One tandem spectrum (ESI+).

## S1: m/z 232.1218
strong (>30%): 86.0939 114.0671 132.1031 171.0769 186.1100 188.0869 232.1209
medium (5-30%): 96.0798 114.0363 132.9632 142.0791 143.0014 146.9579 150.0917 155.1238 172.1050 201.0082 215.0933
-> Unknown. RT 0.5 min.

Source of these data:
Organism: Mus musculus
Instrument: maXis
Treatment: normal chow diet
Extract: ethanol-water (9:1)
Time: 2-3 months
Antibiotics: none
Method: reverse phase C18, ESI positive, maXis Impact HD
Material: feces
Strain: FVB
Data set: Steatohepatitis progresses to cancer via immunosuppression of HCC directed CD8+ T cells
